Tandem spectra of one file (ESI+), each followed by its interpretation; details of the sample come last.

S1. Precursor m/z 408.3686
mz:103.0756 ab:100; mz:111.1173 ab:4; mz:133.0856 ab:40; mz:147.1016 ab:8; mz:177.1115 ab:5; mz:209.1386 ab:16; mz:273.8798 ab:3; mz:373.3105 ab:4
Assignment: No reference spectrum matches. No confident formula. Fragments with one fitting formula: 147.1016 C7H15O3+, 133.0856 C6H13O3+, 103.0756 C5H11O2+. Often a marker: 133.0856 (polyethylene glycol unit); isomers are possible. Elutes at 405 s.

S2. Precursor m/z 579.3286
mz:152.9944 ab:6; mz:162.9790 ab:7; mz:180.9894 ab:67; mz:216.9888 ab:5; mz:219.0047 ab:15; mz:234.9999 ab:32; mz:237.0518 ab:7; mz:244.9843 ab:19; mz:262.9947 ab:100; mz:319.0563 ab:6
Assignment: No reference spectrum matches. No confident formula. Elutes at 410 s.

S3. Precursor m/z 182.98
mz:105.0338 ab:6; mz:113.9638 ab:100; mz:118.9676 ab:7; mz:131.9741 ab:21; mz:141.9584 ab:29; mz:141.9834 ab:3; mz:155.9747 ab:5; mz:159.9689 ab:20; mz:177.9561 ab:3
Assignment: Reads as inorganic or metal-containing ion. Elutes at 447 s.

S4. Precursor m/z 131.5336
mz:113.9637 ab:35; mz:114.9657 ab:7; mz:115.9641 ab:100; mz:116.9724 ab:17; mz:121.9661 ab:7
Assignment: Reads as inorganic or metal-containing ion. Elutes at 409 s.

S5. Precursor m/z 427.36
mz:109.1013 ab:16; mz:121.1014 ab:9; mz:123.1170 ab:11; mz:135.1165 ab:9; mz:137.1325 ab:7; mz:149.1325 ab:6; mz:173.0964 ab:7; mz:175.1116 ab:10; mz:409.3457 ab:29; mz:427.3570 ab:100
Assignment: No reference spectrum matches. No confident formula. Fragments with one fitting formula: 149.1325 C11H17+, 137.1325 C10H17+, 135.1165 C10H15+, 123.1170 C9H15+, 121.1014 C9H13+, 109.1013 C8H13+. Elutes at 445 s.

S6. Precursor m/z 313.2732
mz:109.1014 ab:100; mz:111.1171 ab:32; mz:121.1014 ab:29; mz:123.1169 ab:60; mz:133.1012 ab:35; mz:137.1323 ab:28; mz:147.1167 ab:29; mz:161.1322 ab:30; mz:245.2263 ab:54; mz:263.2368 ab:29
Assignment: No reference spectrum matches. No confident formula. Fragments with one fitting formula: 137.1323 C10H17+, 123.1169 C9H15+, 111.1171 C8H15+, 109.1014 C8H13+. Elutes at 415 s.

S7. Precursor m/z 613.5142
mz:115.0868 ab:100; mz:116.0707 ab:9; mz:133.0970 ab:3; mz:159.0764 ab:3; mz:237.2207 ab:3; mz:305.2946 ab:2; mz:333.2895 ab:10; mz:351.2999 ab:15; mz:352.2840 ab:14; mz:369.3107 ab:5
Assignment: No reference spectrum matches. No confident formula. Fragments with one fitting formula: 116.0707 C5H10NO2+, 115.0868 C5H11N2O+. Elutes at 402 s.

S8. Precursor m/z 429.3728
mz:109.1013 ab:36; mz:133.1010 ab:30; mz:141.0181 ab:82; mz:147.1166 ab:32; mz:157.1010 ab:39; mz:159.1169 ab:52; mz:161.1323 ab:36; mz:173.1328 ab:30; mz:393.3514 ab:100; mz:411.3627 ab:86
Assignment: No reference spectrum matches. No confident formula. Fragments with one fitting formula: 173.1328 C13H17+, 161.1323 C12H17+, 159.1169 C12H15+, 157.1010 C12H13+, 147.1166 C11H15+, 133.1010 C10H13+, 109.1013 C8H13+. Elutes at 402 s.

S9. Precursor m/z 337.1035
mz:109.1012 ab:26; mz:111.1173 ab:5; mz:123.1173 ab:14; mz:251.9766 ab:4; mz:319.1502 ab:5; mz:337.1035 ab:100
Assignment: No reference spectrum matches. No confident formula. Fragments with one fitting formula: 123.1173 C9H15+, 111.1173 C8H15+, 109.1012 C8H13+. Elutes at 448 s.

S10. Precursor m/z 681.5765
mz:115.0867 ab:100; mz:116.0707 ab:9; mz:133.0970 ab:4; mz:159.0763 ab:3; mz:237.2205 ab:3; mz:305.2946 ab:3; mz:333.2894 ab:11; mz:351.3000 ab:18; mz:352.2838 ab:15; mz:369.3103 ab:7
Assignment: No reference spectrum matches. No confident formula. Fragments with one fitting formula: 116.0707 C5H10NO2+, 115.0867 C5H11N2O+. Elutes at 445 s.

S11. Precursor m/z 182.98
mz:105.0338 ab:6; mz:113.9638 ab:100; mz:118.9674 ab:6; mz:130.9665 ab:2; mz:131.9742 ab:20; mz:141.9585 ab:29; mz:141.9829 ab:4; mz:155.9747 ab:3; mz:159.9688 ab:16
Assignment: Reads as inorganic or metal-containing ion. Elutes at 429 s.

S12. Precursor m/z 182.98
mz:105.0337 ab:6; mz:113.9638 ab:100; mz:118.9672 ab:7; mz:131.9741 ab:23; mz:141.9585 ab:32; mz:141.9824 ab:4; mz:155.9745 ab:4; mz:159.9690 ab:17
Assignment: Reads as inorganic or metal-containing ion. Elutes at 441 s.

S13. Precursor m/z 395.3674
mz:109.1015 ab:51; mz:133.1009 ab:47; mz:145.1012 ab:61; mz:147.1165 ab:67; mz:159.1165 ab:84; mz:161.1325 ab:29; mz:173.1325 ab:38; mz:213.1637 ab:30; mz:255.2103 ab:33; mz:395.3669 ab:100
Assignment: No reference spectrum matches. No confident formula. Fragments with one fitting formula: 173.1325 C13H17+, 161.1325 C12H17+, 159.1165 C12H15+, 147.1165 C11H15+, 145.1012 C11H13+, 133.1009 C10H13+, 109.1015 C8H13+. Elutes at 432 s.

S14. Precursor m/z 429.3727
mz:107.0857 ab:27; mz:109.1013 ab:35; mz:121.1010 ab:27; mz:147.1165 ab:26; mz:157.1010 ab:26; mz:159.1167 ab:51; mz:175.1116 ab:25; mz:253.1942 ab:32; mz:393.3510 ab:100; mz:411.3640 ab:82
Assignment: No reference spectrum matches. No confident formula. Fragments with one fitting formula: 159.1167 C12H15+, 157.1010 C12H13+, 147.1165 C11H15+, 121.1010 C9H13+, 109.1013 C8H13+, 107.0857 C8H11+. Elutes at 408 s.

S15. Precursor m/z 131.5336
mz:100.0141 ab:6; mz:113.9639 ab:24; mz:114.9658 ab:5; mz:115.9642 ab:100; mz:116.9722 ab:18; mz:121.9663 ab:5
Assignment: Reads as inorganic or metal-containing ion. Elutes at 417 s.

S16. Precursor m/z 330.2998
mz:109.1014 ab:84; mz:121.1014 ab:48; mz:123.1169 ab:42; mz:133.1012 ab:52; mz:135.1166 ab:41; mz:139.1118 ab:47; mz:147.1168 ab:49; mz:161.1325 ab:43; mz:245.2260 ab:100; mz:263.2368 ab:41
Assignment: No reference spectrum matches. No confident formula. Fragments with one fitting formula: 123.1169 C9H15+, 121.1014 C9H13+, 109.1014 C8H13+. Elutes at 416 s.

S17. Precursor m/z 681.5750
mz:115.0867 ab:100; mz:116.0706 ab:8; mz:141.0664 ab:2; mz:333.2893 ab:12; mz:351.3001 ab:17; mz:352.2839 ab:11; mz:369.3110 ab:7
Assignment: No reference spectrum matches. No confident formula. Fragments with one fitting formula: 116.0706 C5H10NO2+, 115.0867 C5H11N2O+. Elutes at 450 s.

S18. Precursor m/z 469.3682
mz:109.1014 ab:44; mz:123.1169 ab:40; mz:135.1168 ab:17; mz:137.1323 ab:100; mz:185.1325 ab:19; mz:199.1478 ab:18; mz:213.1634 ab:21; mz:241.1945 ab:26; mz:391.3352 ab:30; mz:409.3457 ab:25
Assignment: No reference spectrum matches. No confident formula. Fragments with one fitting formula: 137.1323 C10H17+, 135.1168 C10H15+, 123.1169 C9H15+, 109.1014 C8H13+. Elutes at 421 s.

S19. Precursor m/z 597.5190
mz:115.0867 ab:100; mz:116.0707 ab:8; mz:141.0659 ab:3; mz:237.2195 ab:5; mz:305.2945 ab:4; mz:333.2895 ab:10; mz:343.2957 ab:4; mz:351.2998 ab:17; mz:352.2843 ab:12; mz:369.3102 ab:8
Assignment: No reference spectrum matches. No confident formula. Fragments with one fitting formula: 116.0707 C5H10NO2+, 115.0867 C5H11N2O+. Elutes at 428 s.

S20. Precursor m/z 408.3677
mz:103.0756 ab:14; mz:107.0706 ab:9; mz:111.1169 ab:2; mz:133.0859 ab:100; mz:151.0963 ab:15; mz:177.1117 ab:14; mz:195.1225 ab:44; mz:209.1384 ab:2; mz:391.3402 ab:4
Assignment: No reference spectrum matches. No confident formula. Fragments with one fitting formula: 133.0859 C6H13O3+, 107.0706 C4H11O3+, 103.0756 C5H11O2+. Often a marker: 133.0859 (polyethylene glycol unit); isomers are possible. Elutes at 400 s.

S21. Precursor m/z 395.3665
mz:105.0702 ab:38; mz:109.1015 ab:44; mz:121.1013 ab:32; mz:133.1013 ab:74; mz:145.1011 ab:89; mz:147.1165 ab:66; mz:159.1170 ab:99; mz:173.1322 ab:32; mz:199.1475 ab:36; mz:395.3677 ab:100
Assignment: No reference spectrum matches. No confident formula. Fragments with one fitting formula: 173.1322 C13H17+, 159.1170 C12H15+, 147.1165 C11H15+, 145.1011 C11H13+, 133.1013 C10H13+, 121.1013 C9H13+, 109.1015 C8H13+, 105.0702 C8H9+. Elutes at 440 s.

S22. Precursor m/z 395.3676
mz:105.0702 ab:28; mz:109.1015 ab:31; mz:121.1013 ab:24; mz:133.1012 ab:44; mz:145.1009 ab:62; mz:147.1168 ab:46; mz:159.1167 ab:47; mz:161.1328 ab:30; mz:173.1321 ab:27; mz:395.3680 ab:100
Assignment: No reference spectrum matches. No confident formula. Fragments with one fitting formula: 173.1321 C13H17+, 161.1328 C12H17+, 159.1167 C12H15+, 147.1168 C11H15+, 145.1009 C11H13+, 133.1012 C10H13+, 121.1013 C9H13+, 109.1015 C8H13+, 105.0702 C8H9+. Elutes at 446 s.

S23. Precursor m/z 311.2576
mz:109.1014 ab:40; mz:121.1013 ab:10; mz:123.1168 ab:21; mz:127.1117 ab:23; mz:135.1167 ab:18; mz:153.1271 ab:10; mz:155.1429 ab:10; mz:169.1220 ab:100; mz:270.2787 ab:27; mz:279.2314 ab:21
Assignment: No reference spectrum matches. No confident formula. Fragments with one fitting formula: 155.1429 C10H19O+, 153.1271 C10H17O+, 135.1167 C10H15+, 127.1117 C8H15O+, 123.1168 C9H15+, 121.1013 C9H13+, 109.1014 C8H13+. Elutes at 404 s.

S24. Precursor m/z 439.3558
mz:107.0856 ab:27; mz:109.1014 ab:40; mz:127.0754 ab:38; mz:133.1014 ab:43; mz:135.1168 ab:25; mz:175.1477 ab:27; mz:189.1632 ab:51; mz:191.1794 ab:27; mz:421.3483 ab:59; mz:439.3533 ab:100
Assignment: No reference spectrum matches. No confident formula. Fragments with one fitting formula: 135.1168 C10H15+, 133.1014 C10H13+, 127.0754 C7H11O2+, 109.1014 C8H13+, 107.0856 C8H11+. Elutes at 413 s.

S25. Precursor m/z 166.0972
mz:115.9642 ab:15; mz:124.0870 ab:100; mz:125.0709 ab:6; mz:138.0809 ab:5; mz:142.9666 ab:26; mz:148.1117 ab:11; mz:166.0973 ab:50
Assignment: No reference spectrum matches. No confident formula. Fragments with one fitting formula: 125.0709 C6H9N2O+, 124.0870 C6H10N3+. Elutes at 446 s.

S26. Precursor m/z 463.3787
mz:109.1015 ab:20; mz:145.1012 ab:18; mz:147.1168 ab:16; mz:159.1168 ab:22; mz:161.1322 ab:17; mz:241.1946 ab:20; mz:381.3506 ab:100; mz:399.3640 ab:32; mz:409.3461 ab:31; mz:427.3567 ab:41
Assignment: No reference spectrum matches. No confident formula. Fragments with one fitting formula: 161.1322 C12H17+, 159.1168 C12H15+, 147.1168 C11H15+, 145.1012 C11H13+, 109.1015 C8H13+. Elutes at 440 s.

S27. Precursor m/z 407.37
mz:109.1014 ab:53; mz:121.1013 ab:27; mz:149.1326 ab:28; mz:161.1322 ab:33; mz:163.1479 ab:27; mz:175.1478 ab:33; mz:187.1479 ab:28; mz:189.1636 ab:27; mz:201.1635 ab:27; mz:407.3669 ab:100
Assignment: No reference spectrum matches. No confident formula. Fragments with one fitting formula: 163.1479 C12H19+, 161.1322 C12H17+, 149.1326 C11H17+, 121.1013 C9H13+, 109.1014 C8H13+. Elutes at 427 s.

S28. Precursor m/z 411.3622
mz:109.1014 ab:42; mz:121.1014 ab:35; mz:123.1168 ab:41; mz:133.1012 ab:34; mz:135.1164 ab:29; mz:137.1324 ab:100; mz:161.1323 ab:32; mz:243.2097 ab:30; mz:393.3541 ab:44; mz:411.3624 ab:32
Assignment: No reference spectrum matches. No confident formula. Fragments with one fitting formula: 161.1323 C12H17+, 137.1324 C10H17+, 135.1164 C10H15+, 133.1012 C10H13+, 123.1168 C9H15+, 121.1014 C9H13+, 109.1014 C8H13+. Elutes at 419 s.

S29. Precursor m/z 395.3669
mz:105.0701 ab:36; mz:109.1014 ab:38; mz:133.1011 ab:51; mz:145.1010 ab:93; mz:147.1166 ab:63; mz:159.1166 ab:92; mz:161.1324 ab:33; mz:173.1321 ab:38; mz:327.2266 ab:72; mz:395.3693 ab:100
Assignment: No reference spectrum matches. No confident formula. Fragments with one fitting formula: 173.1321 C13H17+, 161.1324 C12H17+, 159.1166 C12H15+, 147.1166 C11H15+, 145.1010 C11H13+, 133.1011 C10H13+, 109.1014 C8H13+, 105.0701 C8H9+. Elutes at 422 s.

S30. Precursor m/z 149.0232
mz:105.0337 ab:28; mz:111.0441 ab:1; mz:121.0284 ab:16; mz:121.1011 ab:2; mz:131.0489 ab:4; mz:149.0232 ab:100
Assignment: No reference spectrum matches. No confident formula. Elutes at 438 s.

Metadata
Organisms in the study include: Homo sapiens, Felis catus
MS platform: qExactive
Study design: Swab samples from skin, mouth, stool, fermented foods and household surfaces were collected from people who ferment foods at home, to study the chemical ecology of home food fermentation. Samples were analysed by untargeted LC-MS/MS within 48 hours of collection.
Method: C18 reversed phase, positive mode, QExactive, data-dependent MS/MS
Extract: 70% methanol swab extract
Data set: Fermentation Festival Samples GNPS
